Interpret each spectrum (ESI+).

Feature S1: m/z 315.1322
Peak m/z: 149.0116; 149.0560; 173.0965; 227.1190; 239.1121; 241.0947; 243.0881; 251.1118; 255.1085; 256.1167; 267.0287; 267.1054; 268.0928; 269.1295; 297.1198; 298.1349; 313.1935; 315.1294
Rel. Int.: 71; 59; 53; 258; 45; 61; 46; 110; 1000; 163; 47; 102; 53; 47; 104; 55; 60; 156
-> Ion formula probably C17H19N2O4+. A better scan would help confirm this. Much of the strong signal is not assigned to this ion. tR 158 s.

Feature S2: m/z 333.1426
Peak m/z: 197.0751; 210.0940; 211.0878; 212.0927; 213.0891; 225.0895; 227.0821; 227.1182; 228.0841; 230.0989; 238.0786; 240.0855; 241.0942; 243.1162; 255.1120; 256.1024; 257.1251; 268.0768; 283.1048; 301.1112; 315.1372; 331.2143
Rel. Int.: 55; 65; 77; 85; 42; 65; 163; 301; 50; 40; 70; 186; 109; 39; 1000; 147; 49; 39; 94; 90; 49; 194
ann: -; -; -; -; C14H13O2+; C15H13O2+; C13H11N2O2+; C14H15N2O+; -; -; -; C11H14NO5+ (C6H7N lost); C11H15NO5+•; -; C15H15N2O2+ (C2H6O3 lost); -; -; -; C16H15N2O3+ (CH6O2 lost); -; -; -
-> Ion formula probably C17H21N2O5+. Confidence 0.56. tR 219 s.
Ranked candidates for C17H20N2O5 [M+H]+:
  COC(=O)C1C(c2cccc(OC)c2)c2c([nH][nH]c2=O)CC1(C)O: 0.05
  COC(=O)C1C(c2ccc(OC)cc2)c2c([nH][nH]c2=O)CC1(C)O: 0.04
  COc1cc(N=Cc2c(CO)cnc(C)c2O)cc(OC)c1OC: 0.03
  none of these: 0.88

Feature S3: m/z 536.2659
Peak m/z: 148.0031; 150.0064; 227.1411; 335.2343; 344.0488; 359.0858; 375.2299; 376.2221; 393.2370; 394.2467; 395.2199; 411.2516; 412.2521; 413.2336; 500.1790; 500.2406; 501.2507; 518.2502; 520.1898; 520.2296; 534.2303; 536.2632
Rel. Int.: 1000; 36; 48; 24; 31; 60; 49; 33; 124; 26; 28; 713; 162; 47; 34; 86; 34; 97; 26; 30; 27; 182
ann: -; -; -; -; -; -; -; -; -; -; -; -; -; -; -; -; -; C26H41NNaO6S+ (H2O lost); -; -; -; C26H43NNaO7S+ precursor
-> Tentatively CC(CCC(=O)NCCS(=O)(=O)O)C1CCC2C3C(O)CC4CC(O)CCC4(C)C3CC(=O)C12C or a related isomer (C26H43NO7S, [M+Na]+). Likely class: Steroids and steroid derivatives. Confidence 0.61. tR 242 s.

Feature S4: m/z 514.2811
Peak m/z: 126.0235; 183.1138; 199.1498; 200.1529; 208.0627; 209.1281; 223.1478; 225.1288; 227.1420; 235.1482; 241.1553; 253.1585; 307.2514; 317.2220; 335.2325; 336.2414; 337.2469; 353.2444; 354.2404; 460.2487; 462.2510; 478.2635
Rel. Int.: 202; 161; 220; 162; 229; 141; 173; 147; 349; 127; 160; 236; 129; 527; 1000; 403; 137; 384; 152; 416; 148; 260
ann: -; -; C12H23S+; -; C7H14NO4S+; -; C17H19+; C13H21OS+; C16H19O+; C18H19+; -; C18H21O+; C19H33NO2+•; -; -; C24H32O+•; -; C24H33O2+; C23H32NO2+; C26H38NO4S+ (3 H2O lost); C22H40NO7S+ (C4H4 lost); C26H40NO5S+ (2 H2O lost)
-> Ion formula C26H44NO7S+; adduct and structure open. Likely class: Steroids and steroid derivatives. Confidence 1.00. tR 243 s.

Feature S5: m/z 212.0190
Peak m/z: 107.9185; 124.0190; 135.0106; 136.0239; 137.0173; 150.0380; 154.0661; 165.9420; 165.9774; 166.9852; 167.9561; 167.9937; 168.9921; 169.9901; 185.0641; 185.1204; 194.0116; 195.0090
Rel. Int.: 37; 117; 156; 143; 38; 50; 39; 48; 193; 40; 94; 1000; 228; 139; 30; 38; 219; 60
ann: -; -; -; -; -; -; -; -; C7H4NS2+ (C2H6O lost); -; -; C7H6NS2+ (C2H4O lost); -; -; -; -; -; -
-> Likely 2-(1,3-benzothiazol-2-ylsulfanyl)ethanol, OCCSc1nc2ccccc2s1 (C9H9NOS2, [M+H]+). Likely class: Benzothiazoles. A better scan would help confirm this. Confidence 0.74. tR 246 s.
Ranked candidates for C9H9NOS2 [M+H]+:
  2-(1,3-benzothiazol-2-ylsulfanyl)ethanol, OCCSc1nc2ccccc2s1: 0.74
  none of these: 0.26

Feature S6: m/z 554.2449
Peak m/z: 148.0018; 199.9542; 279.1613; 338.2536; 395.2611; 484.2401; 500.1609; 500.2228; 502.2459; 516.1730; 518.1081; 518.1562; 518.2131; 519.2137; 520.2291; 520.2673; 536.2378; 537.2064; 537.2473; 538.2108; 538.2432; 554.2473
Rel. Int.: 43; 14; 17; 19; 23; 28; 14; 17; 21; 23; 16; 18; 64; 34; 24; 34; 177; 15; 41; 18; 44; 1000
ann: -; -; -; -; -; C26H34N3O6+ (C3H2O2 lost); -; C27H34NO8+ (C2H2N2 lost); -; -; -; -; -; C29H31N2O7+ (H2O + NH3 lost); -; -; C29H34N3O7+ (H2O lost); -; C29H35N3O7+•; -; -; C29H36N3O8+ precursor
-> Ion formula probably C29H36N3O8+. A better scan would help confirm this. Confidence 0.66. tR 261 s.

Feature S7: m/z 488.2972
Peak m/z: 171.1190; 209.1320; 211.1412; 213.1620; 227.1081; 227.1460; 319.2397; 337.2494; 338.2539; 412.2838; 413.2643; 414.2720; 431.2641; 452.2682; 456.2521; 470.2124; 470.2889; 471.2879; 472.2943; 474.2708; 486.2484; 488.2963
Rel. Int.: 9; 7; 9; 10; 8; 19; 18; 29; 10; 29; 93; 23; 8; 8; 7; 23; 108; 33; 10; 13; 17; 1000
ann: -; C16H17+; -; C16H21+; -; -; -; -; -; C26H38NO3+ (H5NaO3 lost); C24H38NaO4+ (C2H5NO2 lost); C24H39NaO4+•; -; -; -; -; C26H41NNaO5+ (H2O lost); -; -; -; -; C26H43NNaO6+ precursor
-> Tentatively glycocholic acid, CC(CCC(=O)NCC(=O)O)C1CCC2C3C(O)CC4CC(O)CCC4(C)C3CC(O)C12C (C26H43NO6, [M+Na]+). Likely class: Steroids and steroid derivatives. Confidence 0.54. tR 273 s.
Ranked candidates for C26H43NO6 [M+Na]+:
  glycocholic acid, CC(CCC(=O)NCC(=O)O)C1CCC2C3C(O)CC4CC(O)CCC4(C)C3CC(O)C12C: 0.54
  CC(CCC(=O)NCC(=O)O)C1CCC2C3CC(O)C4CC(O)CCC4(C)C3CC(O)C12C: 0.04
  none of these: 0.42

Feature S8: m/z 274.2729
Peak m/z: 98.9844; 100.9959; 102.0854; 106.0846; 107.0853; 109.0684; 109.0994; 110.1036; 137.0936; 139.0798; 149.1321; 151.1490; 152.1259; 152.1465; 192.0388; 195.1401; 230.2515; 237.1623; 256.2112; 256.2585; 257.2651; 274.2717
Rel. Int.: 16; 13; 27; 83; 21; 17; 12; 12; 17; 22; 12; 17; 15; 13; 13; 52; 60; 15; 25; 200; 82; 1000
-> Ion formula probably C16H36NO2+. tR 287 s.

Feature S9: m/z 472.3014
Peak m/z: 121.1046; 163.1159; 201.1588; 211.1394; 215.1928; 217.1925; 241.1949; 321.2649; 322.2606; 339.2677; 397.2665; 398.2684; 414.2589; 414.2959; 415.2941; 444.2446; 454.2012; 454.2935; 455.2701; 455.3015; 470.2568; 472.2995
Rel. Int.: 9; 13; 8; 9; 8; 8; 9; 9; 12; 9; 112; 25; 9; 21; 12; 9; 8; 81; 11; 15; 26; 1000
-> Ion formula C26H43NNaO5+; adduct and structure open. tR 307 s.

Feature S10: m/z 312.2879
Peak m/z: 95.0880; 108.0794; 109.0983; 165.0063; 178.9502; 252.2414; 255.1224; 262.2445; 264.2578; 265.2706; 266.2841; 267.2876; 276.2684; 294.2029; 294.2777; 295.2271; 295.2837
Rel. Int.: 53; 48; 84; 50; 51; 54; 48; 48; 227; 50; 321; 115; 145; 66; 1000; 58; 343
ann: -; C7H10N+; -; -; -; -; -; -; -; -; C18H36N+ (CH2O2 lost); -; C19H34N+ (2 H2O lost); -; C19H36NO+ (H2O lost); -; -
-> Ion formula C19H38NO2+; adduct and structure open. A better scan would help confirm this. Confidence 0.98. tR 319 s.

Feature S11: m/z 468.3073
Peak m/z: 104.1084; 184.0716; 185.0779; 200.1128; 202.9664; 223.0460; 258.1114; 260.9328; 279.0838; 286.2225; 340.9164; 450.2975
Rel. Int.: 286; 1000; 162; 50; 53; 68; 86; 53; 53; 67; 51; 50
ann: -; C5H15NO4P+; -; -; -; -; -; -; -; -; -; C22H45NO6P+ (H2O lost)
-> Ion formula probably C22H47NO7P+. Likely class: Glycerophospholipids. A better scan would help confirm this. Confidence 0.90. tR 326 s.

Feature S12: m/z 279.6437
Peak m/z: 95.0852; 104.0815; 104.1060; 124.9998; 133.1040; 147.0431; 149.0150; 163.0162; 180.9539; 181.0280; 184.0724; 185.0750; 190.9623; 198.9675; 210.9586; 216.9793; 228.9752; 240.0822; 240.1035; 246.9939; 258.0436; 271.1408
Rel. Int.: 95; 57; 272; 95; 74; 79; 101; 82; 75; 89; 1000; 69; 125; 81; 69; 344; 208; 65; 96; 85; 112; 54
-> Formula: undetermined. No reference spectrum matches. tR 345 s.

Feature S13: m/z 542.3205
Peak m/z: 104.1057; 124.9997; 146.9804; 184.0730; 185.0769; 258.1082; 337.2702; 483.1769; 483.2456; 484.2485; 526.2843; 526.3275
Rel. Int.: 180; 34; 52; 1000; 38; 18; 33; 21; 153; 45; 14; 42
ann: C5H14NO+; -; C2H5NaO4P+; -; -; -; -; -; C23H41NaO7P+ (C3H9N lost); -; -; -
-> Ion formula probably C26H50NNaO7P+. Likely class: Glycerophospholipids. Confidence 0.87. tR 347 s.

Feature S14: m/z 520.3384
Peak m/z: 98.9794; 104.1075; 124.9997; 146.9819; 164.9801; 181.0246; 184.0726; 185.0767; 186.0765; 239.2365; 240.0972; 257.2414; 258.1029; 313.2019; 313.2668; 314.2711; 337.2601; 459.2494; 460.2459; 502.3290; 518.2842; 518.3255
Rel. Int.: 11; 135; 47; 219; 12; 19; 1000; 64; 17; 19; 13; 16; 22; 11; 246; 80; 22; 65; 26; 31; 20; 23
ann: -; C5H14NO+; C2H6O4P+; -; -; -; C5H15NO4P+; -; -; -; -; -; -; -; -; -; -; -; -; -; -; -
-> Tentatively the lipid LPC 18:2 (C26H50NO7P, [M+H]+). Confidence 0.54. tR 348 s.

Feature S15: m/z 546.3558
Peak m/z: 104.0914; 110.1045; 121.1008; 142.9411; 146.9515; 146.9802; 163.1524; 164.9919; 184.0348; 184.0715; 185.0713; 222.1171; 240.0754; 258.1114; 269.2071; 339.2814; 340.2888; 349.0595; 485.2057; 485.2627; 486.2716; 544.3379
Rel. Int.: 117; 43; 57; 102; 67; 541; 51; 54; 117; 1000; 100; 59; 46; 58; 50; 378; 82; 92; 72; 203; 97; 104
ann: -; -; C9H13+; -; -; -; -; -; -; C5H15NO4P+; -; -; -; C15H16NO3+; -; -; -; -; -; -; -; -
-> Ion C28H53NO7P+, likely [M+H]+ of C28H52NO7P; structure open. Likely class: Glycerophospholipids. Confidence 0.80. tR 359 s.

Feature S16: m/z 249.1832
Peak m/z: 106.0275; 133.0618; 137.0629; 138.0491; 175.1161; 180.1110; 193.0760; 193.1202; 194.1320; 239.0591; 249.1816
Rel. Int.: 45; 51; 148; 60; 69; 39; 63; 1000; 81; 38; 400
ann: -; -; -; -; -; -; -; C12H17O2+ (C4H8 lost); -; -; C16H25O2+ precursor
-> Ion formula probably C16H25O2+. A better scan would help confirm this. Confidence 0.88. tR 365 s.
Ranked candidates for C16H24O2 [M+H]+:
  3',5'-Bis(tert-butyl)-4'-hydroxyacetophenone, CC(=O)c1cc(C(C)(C)C)c(O)c(C(C)(C)C)c1: 0.27
  none of these: 0.73

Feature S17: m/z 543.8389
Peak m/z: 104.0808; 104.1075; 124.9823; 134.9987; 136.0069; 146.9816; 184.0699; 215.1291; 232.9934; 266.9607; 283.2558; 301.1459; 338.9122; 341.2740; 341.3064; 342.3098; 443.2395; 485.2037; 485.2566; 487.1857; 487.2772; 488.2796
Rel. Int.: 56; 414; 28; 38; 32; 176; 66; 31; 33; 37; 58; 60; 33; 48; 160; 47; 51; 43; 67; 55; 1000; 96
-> By mass alone: 104.1075 C5H14NO+, 104.0808 C3H10N3O+. Commonly read as 104.1075 (choline), though other structures fit. Formula: undetermined. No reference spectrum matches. tR 388 s.

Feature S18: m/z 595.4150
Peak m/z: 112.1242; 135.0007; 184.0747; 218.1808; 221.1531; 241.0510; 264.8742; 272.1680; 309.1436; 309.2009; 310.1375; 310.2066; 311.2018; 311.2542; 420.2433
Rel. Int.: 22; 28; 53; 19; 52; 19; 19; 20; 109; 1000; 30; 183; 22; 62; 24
ann: -; -; -; -; C14H21O2+; -; -; -; -; C16H30NaO4+; -; -; -; C17H36NaO3+; -
-> Ion formula probably C32H60NaO8+. Confidence 0.79. tR 406 s.

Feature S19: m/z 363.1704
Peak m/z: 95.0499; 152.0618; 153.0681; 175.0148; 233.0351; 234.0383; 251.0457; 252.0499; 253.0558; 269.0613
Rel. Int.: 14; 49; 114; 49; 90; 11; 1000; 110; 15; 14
ann: -; -; -; C6H8O4P+; C12H10O3P+ (*P(=O)(Oc1ccccc1)Oc1ccccc1); -; C12H12O4P+ (*OP(=O)(Oc1ccccc1)Oc1ccccc1); -; -; -
-> Likely 2-Ethylhexyl diphenyl phosphate, CCCCC(CC)COP(=O)(Oc1ccccc1)Oc1ccccc1 (C20H27O4P, [M+H]+). Likely class: Organic phosphoric acids and derivatives. Confidence 0.87. tR 421 s.
Ranked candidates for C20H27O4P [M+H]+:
  2-Ethylhexyl diphenyl phosphate, CCCCC(CC)COP(=O)(Oc1ccccc1)Oc1ccccc1: 0.87
  octyl diphenyl phosphate, CCCCCCCCOP(=O)(Oc1ccccc1)Oc1ccccc1: 0.04
  none of these: 0.09

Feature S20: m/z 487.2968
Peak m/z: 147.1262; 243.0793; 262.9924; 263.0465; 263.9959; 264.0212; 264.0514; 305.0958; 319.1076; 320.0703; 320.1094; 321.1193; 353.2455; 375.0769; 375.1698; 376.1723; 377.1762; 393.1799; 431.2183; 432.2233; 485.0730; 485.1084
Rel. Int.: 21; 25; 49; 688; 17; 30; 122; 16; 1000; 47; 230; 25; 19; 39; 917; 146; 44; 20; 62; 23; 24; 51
ann: -; -; -; -; -; -; -; -; C17H20O4P+; -; -; -; -; -; C21H28O4P+; -; -; -; -; -; -; -
-> Tentatively CC(C)(C)c1cc2c(c(C(C)(C)C)c1)OP(=O)(O)Oc1c(cc(C(C)(C)C)cc1C(C)(C)C)C2 (C29H43O4P, [M+H]+). Confidence 0.57. tR 427 s.
Ranked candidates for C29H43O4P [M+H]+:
  CC(C)(C)c1cc2c(c(C(C)(C)C)c1)OP(=O)(O)Oc1c(cc(C(C)(C)C)cc1C(C)(C)C)C2: 0.57
  none of these: 0.43

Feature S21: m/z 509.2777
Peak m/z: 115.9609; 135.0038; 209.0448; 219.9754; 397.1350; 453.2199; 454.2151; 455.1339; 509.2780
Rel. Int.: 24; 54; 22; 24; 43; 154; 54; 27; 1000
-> Ion formula probably C29H43NaO4P+. This ion alone may not settle the call. tR 427 s.

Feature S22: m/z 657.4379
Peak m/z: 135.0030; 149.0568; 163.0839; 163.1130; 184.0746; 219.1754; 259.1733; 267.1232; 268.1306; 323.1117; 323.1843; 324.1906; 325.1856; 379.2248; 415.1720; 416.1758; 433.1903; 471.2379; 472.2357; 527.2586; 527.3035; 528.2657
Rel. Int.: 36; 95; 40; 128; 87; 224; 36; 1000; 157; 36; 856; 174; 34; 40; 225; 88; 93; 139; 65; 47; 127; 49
ann: -; -; -; -; -; -; -; C14H19O5+; C14H20O5+•; -; C18H27O5+; -; -; C25H31O3+; C23H27O7+; -; -; C27H35O7+; -; -; -; -
-> Tentatively CC(C)(C)c1cc(CCC(=O)OCC(CO)(CO)COC(=O)CCc2cc(C(C)(C)C)c(O)c(C(C)(C)C)c2)cc(C(C)(C)C)c1O (C39H60O8, [M+H]+). Likely class: Benzene and substituted derivatives. Confidence 0.62. tR 446 s.
Ranked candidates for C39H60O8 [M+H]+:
  CC(C)(C)c1cc(CCC(=O)OCC(CO)(CO)COC(=O)CCc2cc(C(C)(C)C)c(O)c(C(C)(C)C)c2)cc(C(C)(C)C)c1O: 0.62
  CC(C)(C)c1cc(CCC(=O)OCC(C)(COC(=O)CCc2cc(C(C)(C)C)c(O)c(C(C)(C)C)c2)C(O)O)cc(C(C)(C)C)c1O: 0.07
  none of these: 0.31

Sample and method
Source given for the study: animalia
MS platform: maXis
Preparation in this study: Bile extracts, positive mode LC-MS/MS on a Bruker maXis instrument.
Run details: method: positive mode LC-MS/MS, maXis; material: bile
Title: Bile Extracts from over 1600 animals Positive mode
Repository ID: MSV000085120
